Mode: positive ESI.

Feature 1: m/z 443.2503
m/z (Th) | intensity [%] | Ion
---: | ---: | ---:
443.249 | 100 | C20H35N4O7+ (precursor)
227.102 | 29 | C10H15N2O4+
328.189 | 17 | C18H24N4O2+•
215.138 | 12 | C10H19N2O3+
199.144 | 11 | C10H19N2O2+
116.069 | 10 | 
441.228 | 10 | 
181.131 | 8 | 
213.124 | 7 | C10H17N2O3+
426.219 | 7 | 
300.192 | 6 | 
201.120 | 5 | 
154.122 | 5 | C9H16NO+
329.184 | 5 | C19H25N2O3+
136.077 | 5 | 
282.184 | 5 | C19H24NO+
441.727 | 4 | 
440.248 | 4 | 
229.120 | 4 | C13H15N3O+•
209.088 | 4 | C5H13N4O5+
129.102 | 4 | C6H13N2O+
187.105 | 4 | 
211.144 | 3 | C11H19N2O2+
147.076 | 3 | C5H11N2O3+
214.127 | 3 | 
196.059 | 3 | C9H10NO4+
183.151 | 3 | 
245.111 | 3 | C10H17N2O5+
228.110 | 3 | 
364.200 | 3 | 
211.112 | 3 | 
272.175 | 3 | 
441.188 | 3 | 
428.243 | 3 | 
185.091 | 3 | C8H13N2O3+
182.134 | 2 | 
Result: Ion C20H35N4O7+, likely [M+H]+ of C20H34N4O7; structure open. (p = 0.77). Elutes at 2.2 min.

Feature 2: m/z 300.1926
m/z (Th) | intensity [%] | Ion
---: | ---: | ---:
300.192 | 100 | C14H26N3O4+ (precursor)
169.097 | 40 | C8H13N2O2+
229.156 | 35 | C14H19N3+•
116.070 | 32 | C5H10NO2+
141.104 | 16 | 
120.077 | 16 | 
136.075 | 16 | C8H10NO+
86.095 | 14 | 
193.097 | 14 | 
157.135 | 11 | 
87.096 | 10 | 
187.104 | 10 | 
127.086 | 10 | C6H11N2O+
199.181 | 9 | C11H23N2O+
202.121 | 9 | C13H16NO+
298.159 | 9 | 
170.066 | 8 | 
118.087 | 8 | 
183.112 | 8 | C9H15N2O2+
298.676 | 8 | 
129.101 | 8 | C6H13N2O+
141.064 | 8 | 
130.085 | 7 | C6H12NO2+
282.148 | 7 | 
143.113 | 7 | 
115.048 | 7 | 
117.072 | 7 | 
185.130 | 7 | 
289.172 | 6 | 
235.111 | 6 | 
251.109 | 6 | 
272.149 | 6 | 
175.117 | 6 | 
287.154 | 6 | 
194.105 | 6 | C10H14N2O2+•
227.105 | 5 | 
Result: Ion C14H26N3O4+, likely [M+H]+ of C14H25N3O4; structure open. A better scan would help confirm this. (p = 0.80). Elutes at 2.2 min.
Possible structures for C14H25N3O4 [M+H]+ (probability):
- 0.15 Leu-Ala-Pro, CC(C)CC(N)C(=O)NC(C)C(=O)N1CCCC1C(=O)O
- 0.14 Ile-Ala-Pro, CCC(C)C(N)C(=O)NC(C)C(=O)N1CCCC1C(=O)O
- 0.09 Ala-Leu-Pro, CC(C)CC(NC(=O)C(C)N)C(=O)N1CCCC1C(=O)O
- 0.09 Ala-Ile-Pro, CCC(C)C(NC(=O)C(C)N)C(=O)N1CCCC1C(=O)O
- 0.53 none of these

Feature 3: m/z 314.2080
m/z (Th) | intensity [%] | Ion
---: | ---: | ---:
314.208 | 100 | C15H28N3O4+ (precursor)
199.145 | 74 | C10H19N2O2+
116.069 | 38 | 
215.139 | 24 | C10H19N2O3+
216.124 | 13 | 
182.116 | 11 | C10H16NO2+
200.146 | 11 | 
86.094 | 11 | 
297.184 | 10 | 
173.129 | 8 | C8H17N2O2+
100.075 | 7 | C5H10NO+
201.121 | 6 | 
154.120 | 5 | 
181.132 | 5 | 
147.113 | 5 | C6H15N2O2+
175.119 | 4 | 
136.076 | 4 | C8H10NO+
153.139 | 4 | C9H17N2+
312.302 | 4 | 
120.079 | 4 | 
312.679 | 4 | 
156.071 | 3 | 
130.086 | 3 | C6H12NO2+
137.076 | 3 | 
101.075 | 3 | 
126.055 | 3 | C6H8NO2+
297.685 | 3 | 
285.279 | 3 | 
235.143 | 3 | 
307.159 | 3 | 
312.194 | 3 | 
229.157 | 2 | 
230.155 | 2 | 
155.086 | 2 | 
296.107 | 2 | 
255.126 | 2 | 
Result: Ion C15H28N3O4+, likely [M+H]+ of C15H27N3O4; structure open. A better scan would help confirm this. (p = 0.76). Elutes at 2.2 min.
Possible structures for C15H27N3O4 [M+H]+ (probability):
- 0.10 Val-Val-Pro, CC(C)C(N)C(=O)NC(C(=O)N1CCCC1C(=O)O)C(C)C
- 0.90 none of these

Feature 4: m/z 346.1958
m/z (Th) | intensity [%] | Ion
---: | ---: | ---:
229.118 | 100 | C10H17N2O4+
153.065 | 66 | C7H9N2O2+
346.196 | 64 | C15H28N3O6+ (precursor)
229.064 | 40 | 
344.203 | 28 | 
344.126 | 25 | 
143.118 | 21 | C7H15N2O+
201.122 | 21 | C9H17N2O3+
227.177 | 21 | 
217.154 | 20 | C10H21N2O3+
197.127 | 19 | C10H17N2O2+
247.121 | 17 | 
296.121 | 17 | 
86.093 | 16 | 
230.065 | 15 | 
136.075 | 15 | C8H10NO+
118.084 | 14 | 
120.077 | 14 | C3H10N3O2+
129.100 | 14 | 
230.119 | 14 | 
116.072 | 13 | 
84.044 | 12 | C4H6NO+
159.090 | 11 | 
171.112 | 11 | C8H15N2O2+
303.144 | 10 | 
228.131 | 10 | 
320.175 | 10 | 
199.182 | 9 | 
130.086 | 9 | C6H12NO2+
274.153 | 9 | C15H20N3O2+
305.151 | 9 | 
338.192 | 9 | 
175.114 | 9 | 
169.135 | 8 | 
228.178 | 8 | 
102.053 | 8 | 
Result: Ion formula probably C15H28N3O6+. A better scan would help confirm this. (p = 0.70). Elutes at 2.1 min.
Possible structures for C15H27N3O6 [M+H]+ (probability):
- 0.06 Val-Asp-Ile, CCC(C)C(NC(=O)C(CC(=O)O)NC(=O)C(N)C(C)C)C(=O)O
- 0.06 Leu-Asp-Val, CC(C)CC(N)C(=O)NC(CC(=O)O)C(=O)NC(C(=O)O)C(C)C
- 0.05 Val-Asp-Leu, CC(C)CC(NC(=O)C(CC(=O)O)NC(=O)C(N)C(C)C)C(=O)O
- 0.04 Ile-Asp-Val, CCC(C)C(N)C(=O)NC(CC(=O)O)C(=O)NC(C(=O)O)C(C)C
- 0.79 none of these

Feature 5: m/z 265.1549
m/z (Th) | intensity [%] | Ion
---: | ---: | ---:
120.080 | 100 | C8H10N+
265.155 | 43 | C14H21N2O3+ (precursor)
86.095 | 12 | 
121.082 | 9 | 
175.119 | 7 | 
84.078 | 5 | 
118.087 | 4 | 
219.148 | 4 | 
Result: Ion C14H21N2O3+, likely [M+H]+ of C14H20N2O3; structure open. A better scan would help confirm this. (p = 0.86). Elutes at 2.2 min.
Possible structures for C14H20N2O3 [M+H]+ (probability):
- 0.12 Phenylalanylvaline, CC(C)C(NC(=O)C(N)Cc1ccccc1)C(=O)O
- 0.88 none of these

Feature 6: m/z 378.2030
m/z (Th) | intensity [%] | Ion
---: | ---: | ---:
136.075 | 100 | C8H10NO+
378.203 | 76 | C19H28N3O5+ (precursor)
263.140 | 71 | C14H19N2O3+
116.069 | 48 | 
279.134 | 31 | C14H19N2O4+
264.141 | 13 | 
119.047 | 9 | 
218.121 | 9 | 
217.134 | 9 | C13H17N2O+
100.073 | 8 | 
235.145 | 8 | 
361.172 | 7 | 
246.114 | 6 | 
86.094 | 6 | 
137.078 | 6 | 
244.167 | 6 | 
280.138 | 6 | 
129.101 | 5 | C6H13N2O+
376.188 | 5 | 
147.044 | 4 | 
245.124 | 4 | 
367.681 | 4 | 
147.116 | 3 | 
Result: Ion C19H28N3O5+, likely [M+H]+ of C19H27N3O5; structure open. A better scan would help confirm this. (p = 0.77). Elutes at 2.2 min.
Possible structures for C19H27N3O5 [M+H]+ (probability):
- 0.24 Val-Tyr-Pro, CC(C)C(N)C(=O)NC(Cc1ccc(O)cc1)C(=O)N1CCCC1C(=O)O
- 0.16 Tyr-Val-Pro, CC(C)C(NC(=O)C(N)Cc1ccc(O)cc1)C(=O)N1CCCC1C(=O)O
- 0.60 none of these

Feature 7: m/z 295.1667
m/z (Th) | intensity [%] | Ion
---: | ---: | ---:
136.075 | 100 | C8H10NO+
295.166 | 46 | C15H23N2O4+ (precursor)
120.079 | 22 | 
86.094 | 14 | 
166.086 | 13 | C9H12NO2+
137.076 | 8 | 
119.048 | 6 | C8H7O+
147.112 | 5 | C6H15N2O2+
249.160 | 5 | C14H21N2O2+
215.138 | 5 | C10H19N2O3+
187.143 | 4 | 
84.041 | 3 | 
208.061 | 3 | 
129.101 | 3 | 
278.106 | 3 | 
Result: Likely H-Tyr-Leu-OH, CC(C)CC(NC(=O)C(N)Cc1ccc(O)cc1)C(=O)O or a close isomer (C15H22N2O4, [M+H]+). Likely class: Carboxylic acids and derivatives. (p = 0.83). Elutes at 2.1 min.
Possible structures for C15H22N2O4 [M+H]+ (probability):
- 0.14 H-Tyr-Ile-OH, CCC(C)C(NC(=O)C(N)Cc1ccc(O)cc1)C(=O)O
- 0.13 H-Tyr-Leu-OH, CC(C)CC(NC(=O)C(N)Cc1ccc(O)cc1)C(=O)O
- 0.73 none of these

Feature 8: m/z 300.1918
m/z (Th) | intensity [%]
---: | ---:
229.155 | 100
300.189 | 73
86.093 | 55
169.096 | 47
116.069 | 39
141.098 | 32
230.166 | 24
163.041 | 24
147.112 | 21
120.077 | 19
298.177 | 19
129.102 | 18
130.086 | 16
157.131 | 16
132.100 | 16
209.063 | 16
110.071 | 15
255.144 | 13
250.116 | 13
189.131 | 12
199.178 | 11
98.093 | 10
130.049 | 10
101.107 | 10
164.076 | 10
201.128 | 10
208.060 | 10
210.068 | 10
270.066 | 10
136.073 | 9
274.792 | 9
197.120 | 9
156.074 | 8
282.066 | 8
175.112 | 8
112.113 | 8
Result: By mass alone: 147.112 C6H15N2O2+, 130.086 C6H12NO2+, 130.049 C5H8NO3+, 129.102 C6H13N2O+, 101.107 C5H13N2+. Elutes at 2.1 min.

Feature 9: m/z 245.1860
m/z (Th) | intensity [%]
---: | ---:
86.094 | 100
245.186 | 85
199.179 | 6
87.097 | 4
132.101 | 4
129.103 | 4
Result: The ion is C12H25N2O3+. A better scan would help confirm this. Much of the strong signal is not assigned to this ion. Elutes at 2.2 min.

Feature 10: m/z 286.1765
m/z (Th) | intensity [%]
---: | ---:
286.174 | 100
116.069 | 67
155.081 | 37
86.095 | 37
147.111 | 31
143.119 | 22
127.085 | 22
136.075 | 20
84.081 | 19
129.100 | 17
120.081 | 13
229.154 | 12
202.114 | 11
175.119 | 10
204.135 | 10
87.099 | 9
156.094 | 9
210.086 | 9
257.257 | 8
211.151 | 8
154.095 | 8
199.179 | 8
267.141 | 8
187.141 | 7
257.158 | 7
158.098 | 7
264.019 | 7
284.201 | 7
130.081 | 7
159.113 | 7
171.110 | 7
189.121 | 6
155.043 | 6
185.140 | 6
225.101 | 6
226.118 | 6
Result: Ion C13H24N3O4+, likely [M+H]+ of C13H23N3O4; structure open. Elutes at 2.2 min.

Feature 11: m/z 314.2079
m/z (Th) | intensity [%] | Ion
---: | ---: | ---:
199.143 | 100 | C10H19N2O2+
314.208 | 98 | C15H28N3O4+ (precursor)
116.069 | 63 | C5H10NO2+
215.139 | 45 | C10H19N2O3+
312.184 | 21 | 
86.095 | 21 | 
84.078 | 21 | 
153.139 | 18 | C9H17N2+
173.131 | 14 | C13H17+
200.140 | 14 | 
304.156 | 12 | 
227.180 | 11 | 
136.073 | 11 | 
182.114 | 10 | C5H16N3O4+
117.072 | 9 | 
137.076 | 9 | 
204.132 | 9 | 
297.149 | 8 | 
120.080 | 8 | C8H10N+
201.123 | 8 | C9H17N2O3+
297.180 | 8 | C15H25N2O4+
114.052 | 8 | 
312.679 | 8 | 
154.123 | 8 | C9H16NO+
156.075 | 8 | 
277.177 | 8 | 
298.175 | 7 | C14H24N3O4+
216.139 | 7 | C14H18NO+
87.099 | 7 | 
100.075 | 7 | C5H10NO+
129.100 | 7 | 
187.151 | 7 | 
226.102 | 7 | 
262.042 | 7 | 
187.106 | 7 | 
298.065 | 7 | 
Result: Ion C15H28N3O4+, likely [M+H]+ of C15H27N3O4; structure open. A better scan would help confirm this. (p = 0.76). Elutes at 2.2 min.
Possible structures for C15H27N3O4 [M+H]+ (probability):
- 0.10 Val-Val-Pro, CC(C)C(N)C(=O)NC(C(=O)N1CCCC1C(=O)O)C(C)C
- 0.90 none of these

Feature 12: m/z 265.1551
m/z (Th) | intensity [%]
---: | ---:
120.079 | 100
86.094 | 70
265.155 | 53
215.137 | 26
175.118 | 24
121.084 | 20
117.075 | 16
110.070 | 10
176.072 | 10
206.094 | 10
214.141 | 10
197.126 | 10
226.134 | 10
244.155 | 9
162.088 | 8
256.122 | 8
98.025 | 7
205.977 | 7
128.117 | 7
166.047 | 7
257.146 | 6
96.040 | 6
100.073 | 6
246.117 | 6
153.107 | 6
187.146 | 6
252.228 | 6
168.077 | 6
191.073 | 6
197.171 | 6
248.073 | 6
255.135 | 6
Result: Ion C14H21N2O3+, likely [M+H]+ of C14H20N2O3; structure open. Elutes at 2.2 min.

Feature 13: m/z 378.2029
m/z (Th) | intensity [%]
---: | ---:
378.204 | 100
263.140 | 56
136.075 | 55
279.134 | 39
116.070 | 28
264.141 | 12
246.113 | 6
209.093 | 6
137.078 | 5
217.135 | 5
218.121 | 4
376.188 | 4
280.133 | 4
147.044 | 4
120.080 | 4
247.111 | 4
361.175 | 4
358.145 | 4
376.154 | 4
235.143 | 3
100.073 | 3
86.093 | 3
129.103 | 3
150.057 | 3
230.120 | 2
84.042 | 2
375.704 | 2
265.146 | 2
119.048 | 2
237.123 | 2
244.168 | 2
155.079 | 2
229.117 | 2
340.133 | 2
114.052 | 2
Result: Tentative formulas, best first: C19H28N3O5+, score 0.70. Top candidate: [M+H]+ of C19H27N3O5. Under C19H28N3O5+: main product ions: 361.175 C19H25N2O5+, 280.133 C18H18NO2+, 279.134 C14H19N2O4+, 247.111 C18H15O+, 235.143 C13H19N2O2+, 147.044 C9H7O2+, 136.075 C8H10NO+, 129.103 C6H13N2O+, 120.080 C8H10N+, 116.070 C5H10NO2+. Elutes at 2.2 min.

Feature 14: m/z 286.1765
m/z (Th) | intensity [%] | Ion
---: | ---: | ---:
286.175 | 100 | C13H24N3O4+ (precursor)
155.079 | 93 | 
86.096 | 68 | C5H12N+
127.086 | 67 | C6H11N2O+
143.118 | 46 | C7H15N2O+
116.070 | 40 | C5H10NO2+
129.101 | 36 | C6H13N2O+
229.155 | 30 | C11H21N2O3+
84.081 | 25 | C5H10N+
147.115 | 24 | 
175.119 | 18 | 
268.167 | 15 | 
144.101 | 13 | C7H14NO2+
136.074 | 12 | 
227.181 | 12 | 
157.096 | 11 | C7H13N2O2+
171.108 | 11 | 
258.152 | 11 | 
120.076 | 11 | C3H10N3O2+
130.064 | 11 | 
159.091 | 10 | C10H11N2+
195.114 | 10 | 
204.135 | 10 | 
262.966 | 10 | 
263.146 | 10 | 
278.194 | 10 | 
102.054 | 10 | 
187.091 | 9 | 
269.134 | 9 | 
241.067 | 9 | 
91.053 | 9 | 
187.104 | 9 | 
208.111 | 9 | 
269.168 | 9 | 
165.110 | 8 | 
229.066 | 8 | 
Result: Ion C13H24N3O4+, likely [M+H]+ of C13H23N3O4; structure open. A better scan would help confirm this. (p = 0.89). Elutes at 2.2 min.

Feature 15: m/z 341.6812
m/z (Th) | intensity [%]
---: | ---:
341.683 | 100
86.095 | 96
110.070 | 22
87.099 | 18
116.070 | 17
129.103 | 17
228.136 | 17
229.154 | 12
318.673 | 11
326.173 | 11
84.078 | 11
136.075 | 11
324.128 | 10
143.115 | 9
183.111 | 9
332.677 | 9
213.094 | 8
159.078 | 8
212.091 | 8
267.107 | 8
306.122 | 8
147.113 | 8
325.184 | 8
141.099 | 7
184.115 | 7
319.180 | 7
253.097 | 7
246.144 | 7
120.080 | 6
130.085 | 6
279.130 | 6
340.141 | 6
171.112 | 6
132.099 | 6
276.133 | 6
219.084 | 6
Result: By mass alone: 129.103 C6H13N2O+, 120.080 C8H10N+, 116.070 C5H10NO2+, 110.070 C5H8N3+. Elutes at 2.2 min.

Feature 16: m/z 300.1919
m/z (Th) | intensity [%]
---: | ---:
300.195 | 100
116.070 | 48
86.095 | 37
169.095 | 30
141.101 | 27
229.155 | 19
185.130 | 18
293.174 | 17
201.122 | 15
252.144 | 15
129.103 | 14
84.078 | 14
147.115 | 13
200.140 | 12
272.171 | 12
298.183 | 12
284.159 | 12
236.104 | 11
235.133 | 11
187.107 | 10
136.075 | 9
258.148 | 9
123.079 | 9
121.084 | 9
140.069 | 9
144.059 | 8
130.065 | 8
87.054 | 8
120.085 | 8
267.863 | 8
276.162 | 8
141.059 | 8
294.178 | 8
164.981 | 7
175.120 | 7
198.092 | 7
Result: By mass alone: 116.070 C5H10NO2+. Elutes at 2.2 min.

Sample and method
Species: Mus musculus
Acquired on: maXis
Method: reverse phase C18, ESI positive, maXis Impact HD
Antibiotics: none
Material: feces
Strain: C57Bl/6
Health: NASH, obesity, no IgA
Time: 6 months
Treatment: high-fat diet
Genotype: Iga knockout
Extract: ethanol-water (9:1)
Study: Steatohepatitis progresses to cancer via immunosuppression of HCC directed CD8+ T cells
